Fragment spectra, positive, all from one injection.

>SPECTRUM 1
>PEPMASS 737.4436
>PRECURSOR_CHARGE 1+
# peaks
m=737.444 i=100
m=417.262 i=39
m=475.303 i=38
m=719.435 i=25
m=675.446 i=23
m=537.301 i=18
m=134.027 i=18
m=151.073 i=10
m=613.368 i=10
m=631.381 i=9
Ion C38H66NaO12+, likely [M+Na]+ of C38H66O12; structure open. Estimated probability 0.80. RT 696 s.
Annotated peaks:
m/z 151.073 C7H12NaO2+
m/z 417.262 C23H38NaO5+
m/z 475.303 C26H44NaO6+
m/z 631.381 C34H56NaO9+
m/z 675.446 C37H64NaO9+ (CH2O3 lost)
m/z 719.435 C38H64NaO11+ (H2O lost)
m/z 737.444 C38H66NaO12+ precursor

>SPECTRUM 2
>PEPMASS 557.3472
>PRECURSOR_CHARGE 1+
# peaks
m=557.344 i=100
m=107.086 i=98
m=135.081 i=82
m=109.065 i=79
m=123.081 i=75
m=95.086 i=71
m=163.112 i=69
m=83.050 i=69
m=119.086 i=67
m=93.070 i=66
Tentative formulas, best first: C33H49O7+ 0.83. Top candidate: [M+H]+ of C33H48O7. Assuming C33H49O7+: main product ions: 163.112 C11H15O+, 135.081 C9H11O+, 123.081 C8H11O+, 119.086 C9H11+, 109.065 C7H9O+, 107.086 C8H11+, 95.086 C7H11+, 93.070 C7H9+, 83.050 C5H7O+. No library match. RT 679 s.

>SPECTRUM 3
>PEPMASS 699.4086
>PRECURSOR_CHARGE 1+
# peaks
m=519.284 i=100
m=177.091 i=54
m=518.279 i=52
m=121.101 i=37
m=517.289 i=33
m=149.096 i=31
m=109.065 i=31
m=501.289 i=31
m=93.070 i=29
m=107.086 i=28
Fragments with one fitting formula: 149.096 C10H13O+, 121.101 C9H13+, 109.065 C7H9O+, 107.086 C8H11+, 93.070 C7H9+. Formula: undetermined. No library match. RT 686 s.

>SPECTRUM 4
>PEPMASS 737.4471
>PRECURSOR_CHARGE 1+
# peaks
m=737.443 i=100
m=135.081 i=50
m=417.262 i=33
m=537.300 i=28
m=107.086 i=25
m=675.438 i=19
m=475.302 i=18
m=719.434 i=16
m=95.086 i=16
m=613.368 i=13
Fragments with one fitting formula: 135.081 C9H11O+, 107.086 C8H11+. Formula: undetermined. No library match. RT 684 s.

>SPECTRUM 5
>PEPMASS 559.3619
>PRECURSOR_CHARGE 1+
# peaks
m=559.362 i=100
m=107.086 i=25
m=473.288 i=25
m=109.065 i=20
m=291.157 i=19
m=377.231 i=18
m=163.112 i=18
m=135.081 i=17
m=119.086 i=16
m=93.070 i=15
Fragments with one fitting formula: 163.112 C11H15O+, 135.081 C9H11O+, 119.086 C9H11+, 109.065 C7H9O+, 107.086 C8H11+, 93.070 C7H9+. Formula: undetermined. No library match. RT 672 s.

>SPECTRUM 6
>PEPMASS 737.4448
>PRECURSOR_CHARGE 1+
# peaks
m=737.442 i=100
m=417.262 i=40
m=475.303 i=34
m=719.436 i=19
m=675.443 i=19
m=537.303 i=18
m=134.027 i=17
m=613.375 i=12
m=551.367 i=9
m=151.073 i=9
Ion C38H66NaO12+, likely [M+Na]+ of C38H66O12; structure open. Estimated probability 0.80. RT 694 s.
Annotated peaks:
m/z 151.073 C7H12NaO2+
m/z 417.262 C23H38NaO5+
m/z 475.303 C26H44NaO6+
m/z 613.375 C36H53O8+
m/z 719.436 C38H64NaO11+ (H2O lost)
m/z 737.442 C38H66NaO12+ precursor

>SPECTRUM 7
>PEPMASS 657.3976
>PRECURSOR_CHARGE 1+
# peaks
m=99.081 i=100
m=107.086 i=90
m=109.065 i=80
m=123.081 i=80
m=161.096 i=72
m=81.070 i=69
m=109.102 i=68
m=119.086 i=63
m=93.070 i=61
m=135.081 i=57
Fragments with one fitting formula: 161.096 C11H13O+, 135.081 C9H11O+, 123.081 C8H11O+, 119.086 C9H11+, 109.102 C8H13+, 109.065 C7H9O+, 107.086 C8H11+, 99.081 C6H11O+, 93.070 C7H9+, 81.070 C6H9+. Tentative formulas, best first: C31H62O12P+ 0.36; C36H58NaO9+ 0.13. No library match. RT 678 s.

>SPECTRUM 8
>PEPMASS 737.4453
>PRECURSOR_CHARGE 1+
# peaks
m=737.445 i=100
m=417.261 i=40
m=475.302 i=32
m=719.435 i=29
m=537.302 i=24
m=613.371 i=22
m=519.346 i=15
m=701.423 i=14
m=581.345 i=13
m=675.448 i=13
Ion C38H66NaO12+, likely [M+Na]+ of C38H66O12; structure open. Estimated probability 0.82. RT 679 s.
Annotated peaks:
m/z 417.261 C23H38NaO5+
m/z 719.435 C38H64NaO11+ (H2O lost)
m/z 737.445 C38H66NaO12+ precursor

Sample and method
Source: Streptomyces scabies
MS platform: Q Exactive
Run details: medium: YMS; genotype: wild type; extract: methanol
Data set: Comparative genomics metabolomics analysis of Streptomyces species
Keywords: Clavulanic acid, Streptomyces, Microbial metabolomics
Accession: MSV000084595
